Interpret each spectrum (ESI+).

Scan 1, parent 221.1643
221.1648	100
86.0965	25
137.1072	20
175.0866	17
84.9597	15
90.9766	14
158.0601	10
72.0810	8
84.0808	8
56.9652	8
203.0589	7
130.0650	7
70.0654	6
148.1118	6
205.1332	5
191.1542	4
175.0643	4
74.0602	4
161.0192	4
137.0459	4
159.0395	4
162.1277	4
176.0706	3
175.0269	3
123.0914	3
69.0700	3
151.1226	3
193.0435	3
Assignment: Ion C13H21N2O+, likely [M+H]+ of C13H20N2O; structure open. Eluted at 1.0 min.

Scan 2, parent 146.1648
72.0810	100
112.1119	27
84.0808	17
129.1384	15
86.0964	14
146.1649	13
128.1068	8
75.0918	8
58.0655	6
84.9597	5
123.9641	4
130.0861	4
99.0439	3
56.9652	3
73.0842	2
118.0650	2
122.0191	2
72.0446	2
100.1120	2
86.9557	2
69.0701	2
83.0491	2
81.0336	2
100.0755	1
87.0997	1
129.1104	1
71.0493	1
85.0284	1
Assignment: Likely spermidine, NCCCCNCCCN (C7H19N3, [M+H]+). Class: Organonitrogen compounds. Eluted at 1.4 min.
Peak assignments: 58.0655 C3H8N+ loss of C4H12N2 | 72.0810 C4H10N+ (*CCCCN) | 75.0918 C3H11N2+ loss of C4H9N | 86.0964 C5H12N+ loss of C2H8N2 | 129.1384 C7H17N2+ loss of NH3 | 146.1649 C7H20N3+ (precursor)
Candidates for C7H19N3 [M+H]+, with the chance of each: spermidine, NCCCCNCCCN 80% | not listed 20%

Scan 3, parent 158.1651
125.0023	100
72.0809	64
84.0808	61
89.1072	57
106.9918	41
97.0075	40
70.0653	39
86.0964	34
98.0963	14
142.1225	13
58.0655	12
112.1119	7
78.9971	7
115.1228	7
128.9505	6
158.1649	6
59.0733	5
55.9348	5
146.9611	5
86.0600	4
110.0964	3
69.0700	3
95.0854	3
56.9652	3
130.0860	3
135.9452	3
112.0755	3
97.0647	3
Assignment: Ion C8H20N3+, likely [M+H]+ of C8H19N3; structure open. Class: Organonitrogen compounds. Eluted at 2.3 min.
Peak assignments: 58.0655 C3H8N+ | 70.0653 C4H8N+ loss of C4H12N2 | 72.0809 C4H10N+ loss of C4H10N2 | 84.0808 C5H10N+ loss of C3H10N2 | 86.0964 C5H12N+ loss of C3H8N2 | 89.1072 C4H13N2+ loss of C4H7N | 98.0963 C6H12N+ loss of C2H8N2 | 112.1119 C7H14N+ loss of CH6N2 | 115.1228 C6H15N2+ loss of C2H5N | 158.1649 C8H20N3+ (precursor)
Candidates for C8H19N3 [M+H]+, with the chance of each: NCC=CCNCCCCN (in silico) 12% | N'-[3-(aziridin-1-yl)propyl]propane-1,3-diamine, NCCCNCCCN1CC1 7% | not listed 81%

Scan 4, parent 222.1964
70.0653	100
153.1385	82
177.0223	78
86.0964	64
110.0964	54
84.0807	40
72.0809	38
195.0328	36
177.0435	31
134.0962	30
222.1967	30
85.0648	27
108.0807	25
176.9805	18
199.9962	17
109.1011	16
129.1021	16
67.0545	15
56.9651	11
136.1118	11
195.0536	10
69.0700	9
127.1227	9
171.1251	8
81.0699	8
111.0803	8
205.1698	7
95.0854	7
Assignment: Tentative composition C13H24N3+. Eluted at 2.4 min.
Peak assignments: 67.0545 C5H7+ | 69.0700 C5H9+ | 70.0653 C4H8N+ | 72.0809 C4H10N+ | 81.0699 C6H9+ | 84.0807 C5H10N+ | 86.0964 C5H12N+ | 95.0854 C7H11+ | 108.0807 C7H10N+ | 109.1011 C8H13+ | 110.0964 C7H12N+ | 127.1227 C7H15N2+ loss of C6H9N | 134.0962 C9H12N+ loss of C4H12N2 | 136.1118 C9H14N+ loss of C4H10N2 | 153.1385 C9H17N2+ loss of C4H7N | 205.1698 C13H21N2+ loss of NH3 | 222.1967 C13H24N3+ (precursor)

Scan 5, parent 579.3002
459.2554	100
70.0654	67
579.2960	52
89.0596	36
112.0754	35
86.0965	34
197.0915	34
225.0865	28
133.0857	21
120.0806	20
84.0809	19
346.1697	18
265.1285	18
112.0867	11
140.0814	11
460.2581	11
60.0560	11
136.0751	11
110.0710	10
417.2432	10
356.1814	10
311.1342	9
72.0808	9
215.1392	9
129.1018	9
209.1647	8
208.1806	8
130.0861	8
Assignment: Small ions: 140.0814 C6H10N3O+, 130.0861 C6H12NO2+, 120.0806 C8H10N+, 112.0867 C5H10N3+, 110.0710 C5H8N3+, 89.0596 C4H9O2+, 86.0965 C5H12N+, 84.0809 C5H10N+, 72.0808 C4H10N+, 70.0654 C4H8N+. Eluted at 2.4 min.

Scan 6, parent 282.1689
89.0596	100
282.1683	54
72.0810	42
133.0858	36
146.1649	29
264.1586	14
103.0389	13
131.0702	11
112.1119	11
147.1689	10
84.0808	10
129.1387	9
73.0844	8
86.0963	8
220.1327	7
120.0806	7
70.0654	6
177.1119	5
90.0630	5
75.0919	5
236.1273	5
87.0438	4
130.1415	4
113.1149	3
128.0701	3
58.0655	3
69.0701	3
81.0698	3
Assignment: Tentative composition C15H24NO4+. Eluted at 2.6 min.
Peak assignments: 70.0654 C4H8N+ | 72.0810 C4H10N+ | 84.0808 C5H10N+ | 86.0963 C5H12N+ | 87.0438 C4H7O2+ | 103.0389 C4H7O3+ | 112.1119 C7H14N+ | 120.0806 C8H10N+ | 131.0702 C6H11O3+ | 220.1327 C13H18NO2+ loss of C2H6O2 | 236.1273 C13H18NO3+ loss of C2H6O | 264.1586 C15H22NO3+ loss of H2O | 282.1683 C15H24NO4+ (precursor)

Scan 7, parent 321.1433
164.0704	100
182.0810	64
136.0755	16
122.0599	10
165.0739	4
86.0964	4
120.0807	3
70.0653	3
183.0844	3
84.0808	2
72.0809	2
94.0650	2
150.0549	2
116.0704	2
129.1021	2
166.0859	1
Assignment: Tentative composition C16H21N2O5+. A better scan would help confirm this. Eluted at 2.6 min.
Peak assignments: 122.0599 C7H8NO+ | 136.0755 C8H10NO+ | 164.0704 C9H10NO2+ | 182.0810 C9H12NO3+

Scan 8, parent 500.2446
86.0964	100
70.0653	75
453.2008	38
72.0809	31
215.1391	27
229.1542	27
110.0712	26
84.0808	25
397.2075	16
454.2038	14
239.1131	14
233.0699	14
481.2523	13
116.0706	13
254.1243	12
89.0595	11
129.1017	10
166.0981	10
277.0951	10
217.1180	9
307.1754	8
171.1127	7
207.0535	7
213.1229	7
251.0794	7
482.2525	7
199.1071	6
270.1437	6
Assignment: Small ions: 171.1127 C8H15N2O2+, 116.0706 C5H10NO2+, 89.0595 C4H9O2+, 86.0964 C5H12N+, 84.0808 C5H10N+, 72.0809 C4H10N+, 70.0653 C4H8N+. Eluted at 2.6 min.

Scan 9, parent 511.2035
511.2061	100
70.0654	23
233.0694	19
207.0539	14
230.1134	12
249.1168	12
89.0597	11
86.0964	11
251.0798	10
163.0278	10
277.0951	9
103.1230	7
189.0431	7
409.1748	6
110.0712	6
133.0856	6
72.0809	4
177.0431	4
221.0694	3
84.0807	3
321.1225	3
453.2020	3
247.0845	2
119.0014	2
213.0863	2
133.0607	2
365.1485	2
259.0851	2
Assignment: Small ions: 103.1230 C5H15N2+, 89.0597 C4H9O2+, 86.0964 C5H12N+, 84.0807 C5H10N+, 72.0809 C4H10N+, 70.0654 C4H8N+. Eluted at 2.7 min.

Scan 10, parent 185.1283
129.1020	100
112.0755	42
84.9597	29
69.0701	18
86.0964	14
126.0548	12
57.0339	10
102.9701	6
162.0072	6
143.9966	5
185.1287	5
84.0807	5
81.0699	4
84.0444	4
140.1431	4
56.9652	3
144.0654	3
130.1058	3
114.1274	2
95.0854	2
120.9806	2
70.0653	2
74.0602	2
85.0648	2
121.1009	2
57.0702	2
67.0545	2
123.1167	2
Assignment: Ion C9H17N2O2+, likely [M+H]+ of C9H16N2O2; structure open. Eluted at 3.0 min.
Peak assignments: 57.0339 C3H5O+ | 69.0701 C5H9+ | 81.0699 C6H9+ | 84.0444 C4H6NO+ | 84.0807 C5H10N+ | 86.0964 C5H12N+ loss of C4H5NO2 | 112.0755 C6H10NO+ loss of C3H7NO | 126.0548 C6H8NO2+ loss of C3H9N | 129.1020 C6H13N2O+ loss of C3H4O | 185.1287 C9H17N2O2+ (precursor)

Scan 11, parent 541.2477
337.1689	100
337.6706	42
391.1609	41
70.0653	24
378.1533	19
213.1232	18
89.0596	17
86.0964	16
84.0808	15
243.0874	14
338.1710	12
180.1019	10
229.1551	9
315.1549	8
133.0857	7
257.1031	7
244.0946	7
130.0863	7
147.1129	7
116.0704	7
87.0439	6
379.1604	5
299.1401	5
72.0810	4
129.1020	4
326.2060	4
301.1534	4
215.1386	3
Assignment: Small ions: 147.1129 C6H15N2O2+, 130.0863 C6H12NO2+, 116.0704 C5H10NO2+, 89.0596 C4H9O2+, 87.0439 C4H7O2+, 86.0964 C5H12N+, 84.0808 C5H10N+, 70.0653 C4H8N+. Eluted at 3.1 min.

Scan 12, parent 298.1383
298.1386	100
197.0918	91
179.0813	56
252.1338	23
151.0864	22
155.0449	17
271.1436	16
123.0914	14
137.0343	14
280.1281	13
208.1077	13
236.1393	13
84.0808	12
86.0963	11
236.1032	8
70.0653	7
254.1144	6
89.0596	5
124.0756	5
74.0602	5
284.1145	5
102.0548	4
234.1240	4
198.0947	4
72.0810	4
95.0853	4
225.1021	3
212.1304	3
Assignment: Formula candidates: C13H20N3O5+, score 0.84. Top candidate: [M+H]+ of C13H19N3O5. If C13H20N3O5+: fragments: 280.1281 C13H18N3O4+, 252.1338 C12H18N3O3+, 236.1393 C12H18N3O2+, 236.1032 C11H14N3O3+, 234.1240 C12H16N3O2+, 208.1077 C10H14N3O2+, 197.0918 C9H13N2O3+, 179.0813 C9H11N2O2+, 155.0449 C6H7N2O3+, 151.0864 C8H11N2O+, 137.0343 C6H5N2O2+, 124.0756 C7H10NO+, 123.0914 C7H11N2+, 102.0548 C4H8NO2+, 89.0596 C4H9O2+, 86.0963 C5H12N+, 84.0808 C5H10N+, 74.0602 C3H8NO+, 72.0810 C4H10N+, 70.0653 C4H8N+. Neutral losses: H2O to 280.1281, CH2O2 to 252.1338. Eluted at 3.1 min.

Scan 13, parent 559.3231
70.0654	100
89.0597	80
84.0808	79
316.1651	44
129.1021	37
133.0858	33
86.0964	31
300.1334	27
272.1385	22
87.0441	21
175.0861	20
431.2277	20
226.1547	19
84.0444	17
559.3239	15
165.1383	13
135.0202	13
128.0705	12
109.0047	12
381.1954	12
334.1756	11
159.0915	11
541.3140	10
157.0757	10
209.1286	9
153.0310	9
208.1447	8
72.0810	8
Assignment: Tentative composition C28H43N6O6+. Eluted at 3.2 min.
Peak assignments: 70.0654 C4H8N+ | 72.0810 C4H10N+ | 84.0444 C4H6NO+ | 84.0808 C5H10N+ | 86.0964 C5H12N+ | 87.0441 C4H7O2+ | 128.0705 C6H10NO2+ | 129.1021 C6H13N2O+ | 157.0757 C10H9N2+ | 159.0915 C10H11N2+ | 165.1383 C10H17N2+ | 175.0861 C10H11N2O+ | 208.1447 C11H18N3O+ | 209.1286 C11H17N2O2+ | 226.1547 C11H20N3O2+ | 272.1385 C15H18N3O2+ | 300.1334 C16H18N3O3+ | 316.1651 C17H22N3O3+ | 334.1756 C17H24N3O4+ | 381.1954 C26H25N2O+ | 431.2277 C22H31N4O5+ | 541.3140 C28H41N6O5+ loss of H2O | 559.3239 C28H43N6O6+ (precursor)

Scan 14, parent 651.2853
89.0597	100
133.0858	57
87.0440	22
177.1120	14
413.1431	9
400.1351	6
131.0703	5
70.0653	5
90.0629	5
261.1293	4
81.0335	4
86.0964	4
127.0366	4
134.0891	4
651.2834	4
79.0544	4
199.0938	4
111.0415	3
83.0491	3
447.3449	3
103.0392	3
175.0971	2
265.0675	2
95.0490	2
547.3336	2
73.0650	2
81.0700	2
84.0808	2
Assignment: Small ions: 131.0703 C6H11O3+, 89.0597 C4H9O2+, 87.0440 C4H7O2+, 70.0653 C4H8N+. Eluted at 3.3 min.

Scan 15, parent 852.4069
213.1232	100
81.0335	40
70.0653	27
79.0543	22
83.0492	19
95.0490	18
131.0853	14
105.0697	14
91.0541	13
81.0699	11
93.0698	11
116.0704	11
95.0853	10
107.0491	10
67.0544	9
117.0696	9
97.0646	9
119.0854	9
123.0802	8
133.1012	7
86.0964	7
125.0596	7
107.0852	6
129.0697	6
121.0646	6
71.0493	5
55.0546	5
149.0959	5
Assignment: Small ions: 149.0959 C10H13O+, 131.0853 C10H11+, 129.0697 C10H9+, 125.0596 C7H9O2+, 119.0854 C9H11+, 117.0696 C9H9+, 116.0704 C5H10NO2+, 107.0852 C8H11+, 107.0491 C7H7O+, 105.0697 C8H9+, 95.0853 C7H11+, 95.0490 C6H7O+, 93.0698 C7H9+, 91.0541 C7H7+, 86.0964 C5H12N+, 83.0492 C5H7O+, 81.0699 C6H9+, 81.0335 C5H5O+, 79.0543 C6H7+, 71.0493 C4H7O+, 70.0653 C4H8N+, 67.0544 C5H7+, 55.0546 C4H7+. Eluted at 3.3 min.

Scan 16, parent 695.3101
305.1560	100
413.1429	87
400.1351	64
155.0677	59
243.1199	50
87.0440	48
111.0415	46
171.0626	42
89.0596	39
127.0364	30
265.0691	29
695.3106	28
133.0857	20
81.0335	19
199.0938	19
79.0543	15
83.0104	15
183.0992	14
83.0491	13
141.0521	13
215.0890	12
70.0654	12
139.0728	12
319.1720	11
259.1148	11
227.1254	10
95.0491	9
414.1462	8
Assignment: Small ions: 95.0491 C6H7O+, 89.0596 C4H9O2+, 87.0440 C4H7O2+, 83.0491 C5H7O+, 81.0335 C5H5O+, 79.0543 C6H7+, 70.0654 C4H8N+. Eluted at 3.4 min.

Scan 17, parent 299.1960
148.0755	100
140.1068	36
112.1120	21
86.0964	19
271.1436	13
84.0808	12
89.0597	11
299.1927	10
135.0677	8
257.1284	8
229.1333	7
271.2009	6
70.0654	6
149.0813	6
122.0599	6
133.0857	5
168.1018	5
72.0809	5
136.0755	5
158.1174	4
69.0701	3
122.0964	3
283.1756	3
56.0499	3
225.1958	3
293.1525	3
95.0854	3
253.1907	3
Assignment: Tentative composition C15H27N2O4+. Eluted at 3.5 min.
Peak assignments: 70.0654 C4H8N+ | 72.0809 C4H10N+ | 84.0808 C5H10N+ | 86.0964 C5H12N+ | 112.1120 C7H14N+ | 122.0599 C7H8NO+ | 136.0755 C8H10NO+ | 140.1068 C8H14NO+ | 148.0755 C9H10NO+ | 168.1018 C9H14NO2+ | 229.1333 C14H17N2O+ loss of CH10O3 | 271.2009 C14H27N2O3+ loss of CO | 299.1927 C15H27N2O4+ (precursor)

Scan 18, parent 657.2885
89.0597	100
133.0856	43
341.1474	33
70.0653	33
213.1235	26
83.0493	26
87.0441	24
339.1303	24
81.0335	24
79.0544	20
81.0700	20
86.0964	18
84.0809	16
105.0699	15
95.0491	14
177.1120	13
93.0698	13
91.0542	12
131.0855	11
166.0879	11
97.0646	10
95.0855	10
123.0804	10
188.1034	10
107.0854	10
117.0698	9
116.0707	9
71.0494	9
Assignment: Small ions: 131.0855 C10H11+, 123.0804 C8H11O+, 117.0698 C9H9+, 116.0707 C5H10NO2+, 107.0854 C8H11+, 105.0699 C8H9+, 95.0855 C7H11+, 95.0491 C6H7O+, 93.0698 C7H9+, 91.0542 C7H7+, 89.0597 C4H9O2+, 87.0441 C4H7O2+, 86.0964 C5H12N+, 84.0809 C5H10N+, 83.0493 C5H7O+, 81.0700 C6H9+, 81.0335 C5H5O+, 79.0544 C6H7+, 71.0494 C4H7O+, 70.0653 C4H8N+. Eluted at 3.5 min.

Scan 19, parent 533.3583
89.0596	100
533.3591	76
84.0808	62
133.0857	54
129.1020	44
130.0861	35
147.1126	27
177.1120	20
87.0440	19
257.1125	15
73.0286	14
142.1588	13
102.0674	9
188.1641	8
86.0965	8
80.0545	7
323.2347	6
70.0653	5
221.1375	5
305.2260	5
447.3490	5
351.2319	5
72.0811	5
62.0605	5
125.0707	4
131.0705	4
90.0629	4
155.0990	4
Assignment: Ion C30H49N2O6+, likely [M+H]+ of C30H48N2O6; structure open. Eluted at 3.6 min.
Peak assignments: 62.0605 C2H8NO+ | 70.0653 C4H8N+ | 72.0811 C4H10N+ | 73.0286 C3H5O2+ | 84.0808 C5H10N+ | 86.0965 C5H12N+ | 87.0440 C4H7O2+ | 125.0707 C6H9N2O+ | 129.1020 C6H13N2O+ | 130.0861 C6H12NO2+ | 131.0705 C6H11O3+ | 142.1588 C9H20N+ | 147.1126 C6H15N2O2+ | 188.1641 C10H22NO2+ | 257.1125 C11H17N2O5+ | 533.3591 C30H49N2O6+ (precursor)
Candidates for C30H48N2O6 [M+H]+, with the chance of each: CC(CCC(=O)NC(CCCCN)C(=O)O)C1CCC2C3C(=O)CC4CC(O)CCC4(C)C3CC(=O)C12C (in silico) 13% | not listed 87%

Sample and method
Sample origin: Homo sapiens
Mass spectrometer: Q Exactive
Study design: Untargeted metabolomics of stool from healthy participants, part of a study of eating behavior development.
Material: stool
Method: C18 RP-UHPLC, Q Exactive, positive mode
Extract: ethanol-water (9:1)
Clinical group: healthy
Study: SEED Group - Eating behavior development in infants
